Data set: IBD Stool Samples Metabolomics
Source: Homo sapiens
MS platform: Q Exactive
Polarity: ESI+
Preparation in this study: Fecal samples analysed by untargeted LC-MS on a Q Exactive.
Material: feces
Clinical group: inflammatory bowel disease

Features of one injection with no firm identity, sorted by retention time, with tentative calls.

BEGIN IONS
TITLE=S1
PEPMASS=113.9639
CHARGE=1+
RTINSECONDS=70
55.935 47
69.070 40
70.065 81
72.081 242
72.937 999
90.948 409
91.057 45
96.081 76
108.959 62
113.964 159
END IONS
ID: Likely iron adduct ion: FeC2H4NO+.

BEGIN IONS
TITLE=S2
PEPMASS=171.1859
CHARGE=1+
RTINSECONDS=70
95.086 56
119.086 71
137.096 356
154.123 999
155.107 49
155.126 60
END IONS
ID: Composition C10H23N2+; not identified further. This scan alone may not settle the call. Some main peaks are unassigned, so the spectrum may be mixed.

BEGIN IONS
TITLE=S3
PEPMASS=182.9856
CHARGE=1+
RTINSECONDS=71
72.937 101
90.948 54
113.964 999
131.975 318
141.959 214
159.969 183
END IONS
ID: Reads as inorganic or metal-containing ion.

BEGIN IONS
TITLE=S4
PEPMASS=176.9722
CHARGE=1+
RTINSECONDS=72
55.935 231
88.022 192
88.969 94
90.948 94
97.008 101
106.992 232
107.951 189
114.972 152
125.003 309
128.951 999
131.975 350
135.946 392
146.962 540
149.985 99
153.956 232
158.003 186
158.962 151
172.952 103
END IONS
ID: Reads as inorganic or metal-containing ion.

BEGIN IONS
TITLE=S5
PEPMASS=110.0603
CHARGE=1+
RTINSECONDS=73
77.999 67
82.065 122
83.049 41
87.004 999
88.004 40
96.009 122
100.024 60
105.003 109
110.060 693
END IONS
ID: Composition C6H8NO+; not identified further. This scan alone may not settle the call. Some main peaks are unassigned, so the spectrum may be mixed.

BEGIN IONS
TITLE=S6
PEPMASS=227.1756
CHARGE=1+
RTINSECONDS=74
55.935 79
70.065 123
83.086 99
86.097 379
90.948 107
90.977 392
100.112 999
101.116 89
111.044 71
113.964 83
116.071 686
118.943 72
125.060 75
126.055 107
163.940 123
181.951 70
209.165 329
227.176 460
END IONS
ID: Likely formula C12H22N2O2 ([M+H]+, ion C12H23N2O2+).
Annotated peaks: 70.065 C4H8N+ (loss of C8H15NO2) | 83.086 C6H11+ (loss of C6H12N2O2) | 86.097 C5H12N+ (loss of C7H11NO2) | 100.112 C6H14N+ (loss of C6H9NO2) | 111.044 C6H7O2+ (loss of C6H16N2) | 116.071 C5H10NO2+ (loss of C7H13N) | 125.060 C7H9O2+ (loss of C5H14N2) | 126.055 C6H8NO2+ (loss of C6H15N) | 209.165 C12H21N2O+ (loss of H2O) | 227.176 C12H23N2O2+ (precursor)
Possible structures for C12H22N2O2 [M+H]+ (probability): 0.06 1,8-diazacyclotetradecane-2,7-dione, O=C1CCCCC(=O)NCCCCCCN1 | 0.05 Cyclo(L-leucyl-leucyl), CC(C)CC1NC(=O)C(CC(C)C)NC1=O | 0.89 not listed

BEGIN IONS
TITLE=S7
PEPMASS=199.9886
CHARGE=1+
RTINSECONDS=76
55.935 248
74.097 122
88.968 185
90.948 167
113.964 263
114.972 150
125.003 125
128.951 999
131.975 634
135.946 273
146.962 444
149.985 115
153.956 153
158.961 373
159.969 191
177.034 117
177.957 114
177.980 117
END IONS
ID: Reads as inorganic or metal-containing ion.

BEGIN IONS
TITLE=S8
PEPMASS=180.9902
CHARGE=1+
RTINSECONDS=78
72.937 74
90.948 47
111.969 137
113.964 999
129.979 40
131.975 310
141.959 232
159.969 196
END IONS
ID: Reads as inorganic or metal-containing ion.

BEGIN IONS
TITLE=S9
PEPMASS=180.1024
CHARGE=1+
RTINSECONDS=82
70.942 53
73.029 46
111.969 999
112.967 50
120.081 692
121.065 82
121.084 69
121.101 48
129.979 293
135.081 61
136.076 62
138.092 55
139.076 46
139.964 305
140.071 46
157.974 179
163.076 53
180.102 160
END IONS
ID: Best structure, with high confidence: Methyl l-phenylalaninate, COC(=O)C(N)Cc1ccccc1 (C10H13NO2, [M+H]+). Some main peaks are unassigned, so the spectrum may be mixed.

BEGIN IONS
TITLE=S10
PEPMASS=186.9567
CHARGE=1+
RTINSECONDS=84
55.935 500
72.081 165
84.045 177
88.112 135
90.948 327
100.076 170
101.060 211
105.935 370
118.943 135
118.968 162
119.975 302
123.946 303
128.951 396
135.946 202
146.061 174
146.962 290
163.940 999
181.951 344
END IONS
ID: Reads as inorganic or metal-containing ion.

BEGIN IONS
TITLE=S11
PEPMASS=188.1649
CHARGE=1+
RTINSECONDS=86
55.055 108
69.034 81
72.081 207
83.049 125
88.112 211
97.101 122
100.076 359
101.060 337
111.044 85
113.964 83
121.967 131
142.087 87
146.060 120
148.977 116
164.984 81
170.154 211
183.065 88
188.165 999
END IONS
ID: Likely formula C10H21NO2 ([M+H]+, ion C10H22NO2+).
Annotated peaks: 55.055 C4H7+ (loss of C6H15NO2) | 69.034 C4H5O+ (loss of C6H17NO) | 72.081 C4H10N+ (loss of C6H12O2) | 83.049 C5H7O+ (loss of C5H15NO) | 88.112 C5H14N+ (loss of C5H8O2) | 97.101 C7H13+ (loss of C3H9NO2) | 100.076 C5H10NO+ (loss of C5H12O) | 101.060 C5H9O2+ (loss of C5H13N) | 170.154 C10H20NO+ (loss of H2O) | 188.165 C10H22NO2+ (precursor)
Possible structures for C10H21NO2 [M+H]+ (probability): 0.07 5-(pentylamino)pentanoic acid, CCCCCNCCCCC(=O)O | 0.05 5-hydroxy-N-pentylpentanamide, CCCCCNC(=O)CCCCO | 0.88 not listed

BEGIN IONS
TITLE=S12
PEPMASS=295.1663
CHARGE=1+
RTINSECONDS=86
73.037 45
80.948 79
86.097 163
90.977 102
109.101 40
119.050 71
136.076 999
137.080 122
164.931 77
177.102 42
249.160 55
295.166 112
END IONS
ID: [M+H]+ of C15H22N2O4; probably H-Tyr-Ile-OH, CCC(C)C(NC(=O)C(N)Cc1ccc(O)cc1)C(=O)O or a near isomer. Likely class: Carboxylic acids and derivatives.
Annotated peaks: 86.097 C5H12N+ | 109.101 C8H13+ (loss of C7H10N2O4) | 119.050 C8H7O+ (loss of C7H16N2O3) | 136.076 C8H10NO+ (loss of C7H13NO3) | 177.102 C10H13N2O+ (loss of C5H10O3) | 249.160 C14H21N2O2+ (loss of CH2O2) | 295.166 C15H23N2O4+ (precursor)

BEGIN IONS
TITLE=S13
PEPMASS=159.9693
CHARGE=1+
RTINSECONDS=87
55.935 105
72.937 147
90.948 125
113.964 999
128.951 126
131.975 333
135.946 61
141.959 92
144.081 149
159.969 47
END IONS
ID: Reads as inorganic or metal-containing ion.

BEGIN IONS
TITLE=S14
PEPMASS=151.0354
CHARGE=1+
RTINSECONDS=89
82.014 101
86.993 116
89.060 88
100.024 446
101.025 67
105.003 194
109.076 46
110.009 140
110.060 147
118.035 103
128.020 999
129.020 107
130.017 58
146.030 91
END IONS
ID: Likely magnesium adduct ion: MgC5H7N2O2+.

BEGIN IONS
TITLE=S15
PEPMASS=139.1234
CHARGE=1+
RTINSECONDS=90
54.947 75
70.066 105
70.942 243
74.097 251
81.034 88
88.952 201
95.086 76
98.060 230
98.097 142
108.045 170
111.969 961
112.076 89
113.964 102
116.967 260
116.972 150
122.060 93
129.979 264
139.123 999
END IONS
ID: Ion formula probably C8H15N2+. May be an in-source fragment. Some main peaks are unassigned, so the spectrum may be mixed.
